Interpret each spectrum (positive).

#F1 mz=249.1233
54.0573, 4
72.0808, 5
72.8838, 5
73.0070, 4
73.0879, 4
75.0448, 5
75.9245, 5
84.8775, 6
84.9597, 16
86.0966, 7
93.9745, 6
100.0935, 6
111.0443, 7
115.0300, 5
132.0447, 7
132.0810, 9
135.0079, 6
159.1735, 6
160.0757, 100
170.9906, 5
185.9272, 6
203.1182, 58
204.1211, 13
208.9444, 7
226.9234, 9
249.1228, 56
[M+H]+ of C13H16N2O3; best candidate, uncertain: CC(NCCc1c[nH]c2ccc(O)cc12)C(=O)O. Estimated probability 0.57. Observed at 1.0 min.
Chance of each structure for C13H16N2O3 [M+H]+: 0.57 CC(NCCc1c[nH]c2ccc(O)cc12)C(=O)O | 0.05 CC(O)C(=O)NCCc1c[nH]c2ccc(O)cc12 (in silico) | 0.38 something else
Peak assignments: 249.1228: precursor | 203.1182: C12H15N2O+ | 160.0757: C10H10NO+ | 132.0810: C9H10N+ | 132.0447: C8H6NO+ | 111.0443: C6H7O2+ | 86.0966: C5H12N+ | 75.0448: C3H7O2+ | 72.0808: C4H10N+

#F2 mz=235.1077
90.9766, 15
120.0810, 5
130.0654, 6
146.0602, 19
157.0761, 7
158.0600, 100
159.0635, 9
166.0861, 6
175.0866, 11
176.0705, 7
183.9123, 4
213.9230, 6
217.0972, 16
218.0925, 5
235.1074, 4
[M+H]+ of C12H14N2O3; best candidate, uncertain: Bacilsubteramide A, CC(=O)NCCC1(O)C(=O)Nc2ccccc21. Estimated probability 0.64. Observed at 1.0 min.
Chance of each structure for C12H14N2O3 [M+H]+: 0.64 Bacilsubteramide A, CC(=O)NCCC1(O)C(=O)Nc2ccccc21 | 0.36 something else
Peak assignments: 235.1074: precursor | 217.0972: C12H13N2O2+ | 176.0705: C10H10NO2+ | 175.0866: C10H11N2O+ | 166.0861: C9H12NO2+ | 158.0600: C10H8NO+ | 157.0761: C10H9N2+ | 146.0602: C9H8NO+ | 130.0654: C9H8N+ | 120.0810: C8H10N+

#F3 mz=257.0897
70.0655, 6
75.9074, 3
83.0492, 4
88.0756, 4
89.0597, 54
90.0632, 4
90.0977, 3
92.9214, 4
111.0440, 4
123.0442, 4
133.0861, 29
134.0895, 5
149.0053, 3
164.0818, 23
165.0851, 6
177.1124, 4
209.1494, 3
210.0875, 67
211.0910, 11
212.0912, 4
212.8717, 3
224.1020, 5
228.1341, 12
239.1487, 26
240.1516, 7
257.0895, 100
Ion formula C12H14N2NaO3+; adduct and structure open. This ion alone may not settle the call. Observed at 1.0 min.

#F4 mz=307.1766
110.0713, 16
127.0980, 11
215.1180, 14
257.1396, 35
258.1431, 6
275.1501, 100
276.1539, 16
Tentative composition C15H23N4O3+. This ion alone may not settle the call. Estimated probability 0.77. Observed at 1.3 min.
Peak assignments: 275.1501: C14H19N4O2+ | 257.1396: C14H17N4O+ | 215.1180: C13H15N2O+ | 127.0980: C5H11N4+ | 110.0713: C5H8N3+

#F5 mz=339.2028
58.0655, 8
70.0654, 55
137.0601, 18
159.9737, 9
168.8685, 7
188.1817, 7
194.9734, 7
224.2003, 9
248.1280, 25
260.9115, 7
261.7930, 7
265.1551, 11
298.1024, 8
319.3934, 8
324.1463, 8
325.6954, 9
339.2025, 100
Tentative composition C16H27N4O4+. This ion alone may not settle the call. Estimated probability 0.64. Observed at 1.5 min.
Peak assignments: 339.2025: precursor | 265.1551: C14H21N2O3+ | 248.1280: C14H18NO3+ | 224.2003: C14H26NO+ | 137.0601: C8H9O2+ | 70.0654: C4H8N+ | 58.0655: C3H8N+

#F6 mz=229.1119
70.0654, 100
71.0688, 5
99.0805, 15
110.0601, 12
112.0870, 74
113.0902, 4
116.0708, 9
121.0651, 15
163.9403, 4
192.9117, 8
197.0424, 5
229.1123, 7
Ranked ion formulas (unconfirmed): C9H17N4OS+, score 0.62. If right, neutral C9H16N4OS, [M+H]+. If C9H17N4OS+: fragment formulas: 112.0870 C5H10N3+, 110.0601 C6H8NO+, 99.0805 C6H11O+, 70.0654 C4H8N+. Observed at 1.8 min.

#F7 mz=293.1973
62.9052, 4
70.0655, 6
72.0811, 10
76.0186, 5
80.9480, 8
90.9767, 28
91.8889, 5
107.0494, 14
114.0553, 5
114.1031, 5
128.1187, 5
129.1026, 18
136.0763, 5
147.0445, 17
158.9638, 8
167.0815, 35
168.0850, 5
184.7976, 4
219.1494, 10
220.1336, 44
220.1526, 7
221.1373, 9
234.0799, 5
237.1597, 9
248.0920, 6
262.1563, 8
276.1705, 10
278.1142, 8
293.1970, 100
Tentative composition C15H25N4O2+. Estimated probability 0.56. Observed at 1.9 min.
Peak assignments: 293.1970: precursor | 276.1705: C15H22N3O2+ | 262.1563: C14H20N3O2+ | 237.1597: C13H21N2O2+ | 220.1336: C13H18NO2+ | 219.1494: C13H19N2O+ | 167.0815: C8H11N2O2+ | 147.0445: C9H7O2+ | 136.0763: C8H10NO+ | 129.1026: C6H13N2O+ | 128.1187: C6H14N3+ | 114.1031: C5H12N3+ | 114.0553: C5H8NO2+ | 107.0494: C7H7O+ | 72.0811: C4H10N+ | 70.0655: C4H8N+

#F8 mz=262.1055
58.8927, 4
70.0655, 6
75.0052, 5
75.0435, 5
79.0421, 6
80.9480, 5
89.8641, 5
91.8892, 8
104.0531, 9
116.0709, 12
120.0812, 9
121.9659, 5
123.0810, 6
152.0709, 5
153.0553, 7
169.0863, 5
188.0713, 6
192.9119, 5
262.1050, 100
Ion C12H17NNaO4+, likely [M+Na]+ of C12H17NO4; structure open. This ion alone may not settle the call. Estimated probability 0.86. Observed at 2.0 min.
Peak assignments: 262.1050: precursor | 188.0713: C11H10NO2+ | 169.0863: C9H13O3+ | 153.0553: C8H9O3+ | 152.0709: C8H10NO2+ | 123.0810: C8H11O+ | 120.0812: C8H10N+ | 116.0709: C5H10NO2+ | 79.0421: C5H5N+• | 75.0435: C3H7O2+ | 70.0655: C4H8N+

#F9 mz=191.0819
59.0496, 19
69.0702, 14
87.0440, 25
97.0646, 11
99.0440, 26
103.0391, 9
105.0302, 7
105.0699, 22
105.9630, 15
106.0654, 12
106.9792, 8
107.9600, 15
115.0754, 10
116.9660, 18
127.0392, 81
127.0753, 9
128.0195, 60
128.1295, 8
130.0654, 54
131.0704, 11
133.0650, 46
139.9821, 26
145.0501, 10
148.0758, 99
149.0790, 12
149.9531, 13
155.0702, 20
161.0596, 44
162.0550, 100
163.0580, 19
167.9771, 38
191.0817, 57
Tentative composition C10H11N2O2+. Estimated probability 0.59. Observed at 2.0 min.
Peak assignments: 191.0817: precursor | 162.0550: C9H8NO2+ | 148.0758: C9H10NO+ | 133.0650: C9H9O+ | 130.0654: C9H8N+ | 106.0654: C7H8N+ | 105.0699: C8H9+ | 99.0440: C5H7O2+ | 97.0646: C6H9O+ | 87.0440: C4H7O2+ | 59.0496: C3H7O+

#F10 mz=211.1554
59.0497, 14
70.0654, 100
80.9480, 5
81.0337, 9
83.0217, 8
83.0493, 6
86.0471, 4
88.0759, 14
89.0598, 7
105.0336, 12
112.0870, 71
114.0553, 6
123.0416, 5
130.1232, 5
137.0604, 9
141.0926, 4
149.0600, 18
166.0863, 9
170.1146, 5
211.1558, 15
Ranked ion formulas (unconfirmed): C10H19N4O+, score 0.58. If C10H19N4O+: main product ions: 130.1232 C7H16NO+, 112.0870 C5H10N3+, 105.0336 C7H5O+, 88.0759 C4H10NO+, 83.0493 C5H7O+, 81.0337 C5H5O+, 70.0654 C4H8N+, 59.0497 C3H7O+. Observed at 2.0 min.

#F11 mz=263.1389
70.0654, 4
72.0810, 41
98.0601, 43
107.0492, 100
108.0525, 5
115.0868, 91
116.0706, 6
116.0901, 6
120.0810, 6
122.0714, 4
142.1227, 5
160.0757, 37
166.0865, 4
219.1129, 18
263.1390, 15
Ion C14H19N2O3+, likely [M+H]+ of C14H18N2O3; structure open. Estimated probability 0.71. Observed at 2.1 min.
Chance of each structure for C14H18N2O3 [M+H]+: 0.11 O=C(CCc1ccc(O)cc1)NC1CCCNC1=O (in silico) | 0.06 Prolylyphenylalanine, O=C(O)C(Cc1ccccc1)NC(=O)C1CCCN1 | 0.83 something else
Peak assignments: 263.1390: precursor | 219.1129: C12H15N2O2+ | 166.0865: C9H12NO2+ | 160.0757: C10H10NO+ | 142.1227: C8H16NO+ | 120.0810: C8H10N+ | 116.0706: C5H10NO2+ | 115.0868: C5H11N2O+ | 107.0492: C7H7O+ | 98.0601: C5H8NO+ | 72.0810: C4H10N+ | 70.0654: C4H8N+

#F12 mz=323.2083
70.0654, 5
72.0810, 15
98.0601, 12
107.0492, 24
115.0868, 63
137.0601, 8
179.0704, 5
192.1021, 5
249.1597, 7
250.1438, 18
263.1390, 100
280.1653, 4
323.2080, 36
Ion C16H27N4O3+, likely [M+H]+ of C16H26N4O3; structure open. A better scan would help confirm this. Estimated probability 0.75. Observed at 2.1 min.
Peak assignments: 323.2080: precursor | 280.1653: C14H22N3O3+ | 263.1390: C14H19N2O3+ | 250.1438: C14H20NO3+ | 249.1597: C14H21N2O2+ | 192.1021: C11H14NO2+ | 179.0704: C10H11O3+ | 137.0601: C8H9O2+ | 115.0868: C5H11N2O+ | 107.0492: C7H7O+ | 98.0601: C5H8NO+ | 72.0810: C4H10N+ | 70.0654: C4H8N+

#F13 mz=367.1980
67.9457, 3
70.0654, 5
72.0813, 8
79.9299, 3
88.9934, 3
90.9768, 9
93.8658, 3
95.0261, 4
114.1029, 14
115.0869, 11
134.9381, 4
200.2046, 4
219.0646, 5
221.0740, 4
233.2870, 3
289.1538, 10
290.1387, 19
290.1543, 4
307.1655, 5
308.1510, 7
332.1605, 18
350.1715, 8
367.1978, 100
Losses from the precursor: NH3 to 350.1715, H2O + NH3 to 332.1605. Ranked ion formulas (unconfirmed): C17H27N4O5+, score 0.71. If right, neutral C17H26N4O5, [M+H]+. If C17H27N4O5+: fragments: 350.1715 C17H24N3O5+, 332.1605 C17H22N3O4+, 307.1655 C16H23N2O4+, 290.1387 C16H20NO4+, 289.1538 C16H21N2O3+, 219.0646 C12H11O4+, 115.0869 C5H11N2O+, 114.1029 C5H12N3+, 72.0813 C4H10N+, 70.0654 C4H8N+. Observed at 2.1 min.

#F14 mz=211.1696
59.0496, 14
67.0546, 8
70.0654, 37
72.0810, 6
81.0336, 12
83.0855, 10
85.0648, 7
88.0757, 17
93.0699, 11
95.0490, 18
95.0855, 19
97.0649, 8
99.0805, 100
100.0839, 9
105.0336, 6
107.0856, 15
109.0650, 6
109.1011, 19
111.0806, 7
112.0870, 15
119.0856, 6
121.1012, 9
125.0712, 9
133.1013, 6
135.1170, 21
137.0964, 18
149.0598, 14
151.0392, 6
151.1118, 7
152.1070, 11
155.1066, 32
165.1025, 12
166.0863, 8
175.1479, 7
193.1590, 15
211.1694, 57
Losses from the precursor: H2O to 193.1590, C4H8 to 155.1066. By mass alone: 155.1066 C9H15O2+, 152.1070 C9H14NO+, 151.1118 C10H15O+, 137.0964 C9H13O+, 135.1170 C10H15+, 121.1012 C9H13+, 111.0806 C7H11O+, 109.1011 C8H13+, 109.0650 C7H9O+, 107.0856 C8H11+, 99.0805 C6H11O+, 97.0649 C6H9O+, 95.0855 C7H11+, 95.0490 C6H7O+, 93.0699 C7H9+, 85.0648 C5H9O+, 83.0855 C6H11+, 81.0336 C5H5O+, 67.0546 C5H7+, 59.0496 C3H7O+. Observed at 2.1 min.

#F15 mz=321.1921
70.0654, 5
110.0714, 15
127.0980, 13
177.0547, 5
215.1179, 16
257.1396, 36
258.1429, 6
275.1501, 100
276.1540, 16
Ion C16H25N4O3+, likely [M+H]+ of C16H24N4O3; structure open. Estimated probability 0.70. Observed at 2.1 min.
Chance of each structure for C16H24N4O3 [M+H]+: 0.10 CCOC(=O)c1c(C)nc2c(cnn2CC)c1NCCCCO (in silico) | 0.07 CCOC(=O)c1c(C)nc2c(cnn2CC)c1NCC(O)CC (in silico) | 0.83 something else
Peak assignments: 275.1501: C14H19N4O2+ | 257.1396: C14H17N4O+ | 215.1179: C13H15N2O+ | 177.0547: C10H9O3+ | 127.0980: C5H11N4+ | 110.0714: C5H8N3+ | 70.0654: C4H8N+

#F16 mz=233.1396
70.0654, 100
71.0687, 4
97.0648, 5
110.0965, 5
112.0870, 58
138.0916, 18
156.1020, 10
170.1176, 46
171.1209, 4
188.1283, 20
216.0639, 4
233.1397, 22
Tentative composition C12H17N4O+. Estimated probability 0.60. Observed at 2.3 min.
Peak assignments: 233.1397: precursor | 138.0916: C8H12NO+ | 112.0870: C5H10N3+ | 110.0965: C7H12N+ | 97.0648: C6H9O+ | 70.0654: C4H8N+

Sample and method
Species: Homo sapiens
Instrument: Q Exactive
Clinical group: schizophrenia
Material: stool
Method: positive mode, Q Exactive
Dataset: Schizophrenia and aging study
Keywords: Metabolomics, Stool, LC/MS
